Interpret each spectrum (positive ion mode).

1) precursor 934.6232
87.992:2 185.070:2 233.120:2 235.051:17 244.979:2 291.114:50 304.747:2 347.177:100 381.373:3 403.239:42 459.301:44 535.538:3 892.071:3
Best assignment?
Tentatively bis(2,4-ditert-butylphenyl) hydrogen phosphite, CC(C)(C)c1ccc(OP(O)Oc2ccc(C(C)(C)C)cc2C(C)(C)C)c(C(C)(C)C)c1 (C28H43O3P, [2M+NH4]+). Likely class: Benzene and substituted derivatives. Another ion of the same compound would help confirm this. (p = 0.53). tR 502 s.
Peaks: 347.177: C20H28O3P+ | 291.114: C16H20O3P+ | 235.051: C12H12O3P+

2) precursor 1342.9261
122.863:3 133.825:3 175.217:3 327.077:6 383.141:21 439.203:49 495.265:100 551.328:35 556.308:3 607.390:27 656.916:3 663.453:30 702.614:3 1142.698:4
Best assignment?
Tentatively Tris(2,4-di-tert-butylphenyl)phosphate, CC(C)(C)c1ccc(OP(=O)(Oc2ccc(C(C)(C)C)cc2C(C)(C)C)Oc2ccc(C(C)(C)C)cc2C(C)(C)C)c(C(C)(C)C)c1 (C42H63O4P, [2M+NH4]+). Another ion of the same compound would help confirm this. (p = 0.63). tR 514 s.

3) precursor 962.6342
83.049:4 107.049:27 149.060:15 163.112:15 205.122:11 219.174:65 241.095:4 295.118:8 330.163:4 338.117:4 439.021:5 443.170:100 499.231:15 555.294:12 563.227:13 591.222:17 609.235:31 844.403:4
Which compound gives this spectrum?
Tentatively CC(C)(C)c1cc(CCC(=O)OCC(COC=O)(COC(=O)CCc2cc(C(C)(C)C)c(O)c(C(C)(C)C)c2)COC(=O)CCc2cc(C(C)(C)C)c(O)c(C(C)(C)C)c2)cc(C(C)(C)C)c1O (C57H84O11, [M+NH4]+). (p = 0.60). tR 515 s.
Peaks: 609.235: C33H37O11+ | 563.227: C32H35O9+ | 555.294: C32H43O8+ | 499.231: C28H35O8+ | 443.170: C24H27O8+ | 295.118: C15H19O6+ | 219.174: C15H23O+ | 205.122: C13H17O2+ | 163.112: C11H15O+ | 149.060: C9H9O2+ | 107.049: C7H7O+ | 83.049: C5H7O+
Chance of each structure for C57H84O11 [M+NH4]+: 60% CC(C)(C)c1cc(CCC(=O)OCC(COC=O)(COC(=O)CCc2cc(C(C)(C)C)c(O)c(C(C)(C)C)c2)COC(=O)CCc2cc(C(C)(C)C)c(O)c(C(C)(C)C)c2)cc(C(C)(C)C)c1O | 40% not listed

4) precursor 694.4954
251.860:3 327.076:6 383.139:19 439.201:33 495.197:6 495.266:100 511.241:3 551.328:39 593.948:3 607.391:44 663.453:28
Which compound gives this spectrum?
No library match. Formula candidates: C43H69NO4P+ (84% of fragment height). Precursor loses CH5N to 663.453. tR 516 s.

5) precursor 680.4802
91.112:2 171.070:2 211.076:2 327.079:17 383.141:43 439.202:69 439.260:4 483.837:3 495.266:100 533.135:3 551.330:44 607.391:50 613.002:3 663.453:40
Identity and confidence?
Likely Tris(2,4-di-tert-butylphenyl)phosphate, CC(C)(C)c1ccc(OP(=O)(Oc2ccc(C(C)(C)C)cc2C(C)(C)C)Oc2ccc(C(C)(C)C)cc2C(C)(C)C)c(C(C)(C)C)c1 (C42H63O4P, [M+NH4]+). Likely class: Organic phosphoric acids and derivatives. (p = 0.84). tR 517 s.
Peaks: 663.453: C42H64O4P+ (NH3 lost) | 607.391: C38H56O4P+ (C4H11N lost) | 551.330: C34H48O4P+ | 495.266: C30H40O4P+ | 439.202: C26H32O4P+ | 383.141: C22H24O4P+
Chance of each structure for C42H63O4P [M+NH4]+: 84% Tris(2,4-di-tert-butylphenyl)phosphate, CC(C)(C)c1ccc(OP(=O)(Oc2ccc(C(C)(C)C)cc2C(C)(C)C)Oc2ccc(C(C)(C)C)cc2C(C)(C)C)c(C(C)(C)C)c1 | 16% not listed

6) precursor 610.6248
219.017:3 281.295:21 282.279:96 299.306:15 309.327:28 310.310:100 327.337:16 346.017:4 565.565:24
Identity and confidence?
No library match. Formula candidates: C38H80N3O2+ (92% of fragment height). Top candidate: [M+H]+ of C38H79N3O2. Under C38H80N3O2+: main product ions: 565.565 C36H73N2O2+, 327.337 C20H43N2O+, 310.310 C20H40NO+, 309.327 C20H41N2+, 299.306 C18H39N2O+, 282.279 C18H36NO+, 281.295 C18H37N2+. Precursor loses C2H7N to 565.565. tR 519 s.

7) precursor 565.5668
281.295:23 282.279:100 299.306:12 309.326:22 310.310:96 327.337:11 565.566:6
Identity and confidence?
[M+H]+ of C36H72N2O2; probably N-[2-(hexadecanoylamino)ethyl]octadecanamide, CCCCCCCCCCCCCCCCCC(=O)NCCNC(=O)CCCCCCCCCCCCCCC or a near isomer. Likely class: Fatty Acyls. (p = 0.73). tR 522 s.
Peaks: 565.566: precursor | 327.337: C20H43N2O+ | 310.310: C20H40NO+ | 309.326: C20H41N2+ | 299.306: C18H39N2O+ | 282.279: C18H36NO+ | 281.295: C18H37N2+
Chance of each structure for C36H72N2O2 [M+H]+: 73% N-[2-(hexadecanoylamino)ethyl]octadecanamide, CCCCCCCCCCCCCCCCCC(=O)NCCNC(=O)CCCCCCCCCCCCCCC | 27% not listed

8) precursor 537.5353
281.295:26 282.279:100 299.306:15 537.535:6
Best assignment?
[M+H]+ of C34H68N2O2; probably N-[2-(hexadecanoylamino)ethyl]hexadecanamide, CCCCCCCCCCCCCCCC(=O)NCCNC(=O)CCCCCCCCCCCCCCC or a near isomer. Likely class: Fatty Acyls. (p = 0.73). tR 525 s.
Peaks: 537.535: precursor | 299.306: C18H39N2O+ | 282.279: C18H36NO+ | 281.295: C18H37N2+
Chance of each structure for C34H68N2O2 [M+H]+: 73% N-[2-(hexadecanoylamino)ethyl]hexadecanamide, CCCCCCCCCCCCCCCC(=O)NCCNC(=O)CCCCCCCCCCCCCCC | 4% 2-hexyl-N-[2-(2-hexyldecanoylamino)ethyl]decanamide, CCCCCCCCC(CCCCCC)C(=O)NCCNC(=O)C(CCCCCC)CCCCCCCC | 23% not listed

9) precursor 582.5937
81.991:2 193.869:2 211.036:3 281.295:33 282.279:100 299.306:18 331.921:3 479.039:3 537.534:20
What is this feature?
Tentatively N-[2-(hexadecanoylamino)ethyl]octadecanamide, CCCCCCCCCCCCCCCCCC(=O)NCCNC(=O)CCCCCCCCCCCCCCC or a related isomer (C36H72N2O2, [M+NH4]+). (p = 0.64). tR 526 s.
Peaks: 537.534: C34H69N2O2+ (C2H7N lost) | 299.306: C18H39N2O+ | 282.279: C18H36NO+ | 281.295: C18H37N2+
Chance of each structure for C36H72N2O2 [M+NH4]+: 64% N-[2-(hexadecanoylamino)ethyl]octadecanamide, CCCCCCCCCCCCCCCCCC(=O)NCCNC(=O)CCCCCCCCCCCCCCC | 36% not listed

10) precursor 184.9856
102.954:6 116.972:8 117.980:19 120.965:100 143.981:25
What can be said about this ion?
Reads as inorganic or metal-containing ion. (p = 0.80). tR 527 s.

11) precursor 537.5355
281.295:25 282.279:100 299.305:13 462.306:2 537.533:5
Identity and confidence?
[M+H]+ of C34H68N2O2; probably N-[2-(hexadecanoylamino)ethyl]hexadecanamide, CCCCCCCCCCCCCCCC(=O)NCCNC(=O)CCCCCCCCCCCCCCC or a near isomer. Likely class: Fatty Acyls. (p = 0.72). tR 575 s.
Peaks: 537.533: precursor | 299.305: C18H39N2O+ | 282.279: C18H36NO+ | 281.295: C18H37N2+
Chance of each structure for C34H68N2O2 [M+H]+: 72% N-[2-(hexadecanoylamino)ethyl]hexadecanamide, CCCCCCCCCCCCCCCC(=O)NCCNC(=O)CCCCCCCCCCCCCCC | 4% 2-hexyl-N-[2-(2-hexyldecanoylamino)ethyl]decanamide, CCCCCCCCC(CCCCCC)C(=O)NCCNC(=O)C(CCCCCC)CCCCCCCC | 24% not listed

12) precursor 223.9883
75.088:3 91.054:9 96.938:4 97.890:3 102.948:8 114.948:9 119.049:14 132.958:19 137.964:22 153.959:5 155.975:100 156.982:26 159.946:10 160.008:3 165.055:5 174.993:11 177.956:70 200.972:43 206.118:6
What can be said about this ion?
Reads as inorganic or metal-containing ion. (p = 0.80). tR 583 s.

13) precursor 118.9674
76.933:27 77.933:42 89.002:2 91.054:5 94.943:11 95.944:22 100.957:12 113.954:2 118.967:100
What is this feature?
Reads as inorganic or metal-containing ion. (p = 0.65). tR 584 s.

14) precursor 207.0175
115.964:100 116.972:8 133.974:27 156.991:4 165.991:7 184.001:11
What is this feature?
Reads as inorganic or metal-containing ion. A better scan would help confirm this. (p = 0.78). tR 584 s.

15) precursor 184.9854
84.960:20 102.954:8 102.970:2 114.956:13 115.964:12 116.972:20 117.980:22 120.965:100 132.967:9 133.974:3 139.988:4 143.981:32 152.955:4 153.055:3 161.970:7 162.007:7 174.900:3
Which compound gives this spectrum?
Reads as inorganic or metal-containing ion. (p = 0.80). tR 585 s.

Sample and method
Mass spectrometer: Q Exactive
Sample metadata: run type: blank
Title: Homechem LCMS data
Accession: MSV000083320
